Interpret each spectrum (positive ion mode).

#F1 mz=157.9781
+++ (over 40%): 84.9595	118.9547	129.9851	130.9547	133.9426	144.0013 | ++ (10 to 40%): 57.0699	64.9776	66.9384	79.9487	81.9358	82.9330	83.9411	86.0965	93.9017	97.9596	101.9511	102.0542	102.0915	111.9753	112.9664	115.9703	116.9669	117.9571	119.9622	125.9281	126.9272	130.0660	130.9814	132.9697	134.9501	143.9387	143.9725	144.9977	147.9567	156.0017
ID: Likely inorganic or metal-containing ion. The spectrum may be mixed. Eluted at 7.7 min. Energy setting: 32.

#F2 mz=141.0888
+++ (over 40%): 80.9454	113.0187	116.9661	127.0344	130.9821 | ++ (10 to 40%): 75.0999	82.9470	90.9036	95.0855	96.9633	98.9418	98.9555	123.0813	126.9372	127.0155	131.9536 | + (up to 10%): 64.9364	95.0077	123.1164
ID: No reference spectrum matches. No formula scored well. The spectrum may be mixed. Eluted at 7.7 min. Energy setting: 32.

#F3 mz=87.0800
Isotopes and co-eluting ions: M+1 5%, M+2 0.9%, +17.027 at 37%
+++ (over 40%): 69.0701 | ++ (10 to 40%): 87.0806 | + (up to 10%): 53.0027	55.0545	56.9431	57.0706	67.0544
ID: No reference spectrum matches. No formula scored well. Precursor loses H2O to 69.0701. Low-mass fragments fit 69.0701 C5H9+. Eluted at 7.7 min. Energy setting: 32.

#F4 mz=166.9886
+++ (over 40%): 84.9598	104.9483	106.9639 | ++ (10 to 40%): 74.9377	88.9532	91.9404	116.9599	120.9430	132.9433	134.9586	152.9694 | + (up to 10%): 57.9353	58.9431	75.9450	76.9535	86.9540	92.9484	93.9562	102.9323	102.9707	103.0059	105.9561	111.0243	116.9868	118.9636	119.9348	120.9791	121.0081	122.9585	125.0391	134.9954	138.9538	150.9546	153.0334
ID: Likely inorganic or metal-containing ion. The spectrum may be mixed. Eluted at 7.8 min. Energy setting: 32.

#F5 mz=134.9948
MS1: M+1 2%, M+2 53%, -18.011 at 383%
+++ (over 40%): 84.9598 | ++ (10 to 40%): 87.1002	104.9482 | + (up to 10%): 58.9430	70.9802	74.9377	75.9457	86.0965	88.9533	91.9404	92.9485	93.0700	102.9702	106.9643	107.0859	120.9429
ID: Likely inorganic or metal-containing ion. Eluted at 7.8 min. Energy setting: 32.

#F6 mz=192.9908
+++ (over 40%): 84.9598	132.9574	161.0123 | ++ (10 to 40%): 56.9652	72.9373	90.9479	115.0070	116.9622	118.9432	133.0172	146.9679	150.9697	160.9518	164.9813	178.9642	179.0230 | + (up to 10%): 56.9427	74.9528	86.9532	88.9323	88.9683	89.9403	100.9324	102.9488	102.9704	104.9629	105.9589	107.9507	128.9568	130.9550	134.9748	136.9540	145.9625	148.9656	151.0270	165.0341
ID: Likely inorganic or metal-containing ion. The spectrum may be mixed. Eluted at 7.8 min. Energy setting: 32.

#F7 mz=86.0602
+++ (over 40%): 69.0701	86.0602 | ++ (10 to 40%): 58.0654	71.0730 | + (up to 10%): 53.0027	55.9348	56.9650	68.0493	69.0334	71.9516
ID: Ion C4H8NO+, likely [M+H]+ of C4H7NO; structure open. The spectrum may be mixed. Eluted at 7.8 min. Energy setting: 32.

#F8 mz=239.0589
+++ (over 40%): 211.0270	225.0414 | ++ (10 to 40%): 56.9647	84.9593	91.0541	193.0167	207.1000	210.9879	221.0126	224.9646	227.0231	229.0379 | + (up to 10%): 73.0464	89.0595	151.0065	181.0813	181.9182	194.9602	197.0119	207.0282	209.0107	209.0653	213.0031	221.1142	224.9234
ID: Probably not a sample metabolite as such: calcium adduct ion, CaC11H14NONa+. The spectrum may be mixed. Eluted at 7.8 min. Energy setting: 32.

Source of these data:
Species: Homo sapiens
Mass spectrometer: Thermo Q Exactive HF-X Orbitrap
Study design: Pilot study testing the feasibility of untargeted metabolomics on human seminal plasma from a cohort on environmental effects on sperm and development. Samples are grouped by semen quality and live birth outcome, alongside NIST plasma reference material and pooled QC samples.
Run type: standard
Material: NIST SRM 1950 blood plasma
This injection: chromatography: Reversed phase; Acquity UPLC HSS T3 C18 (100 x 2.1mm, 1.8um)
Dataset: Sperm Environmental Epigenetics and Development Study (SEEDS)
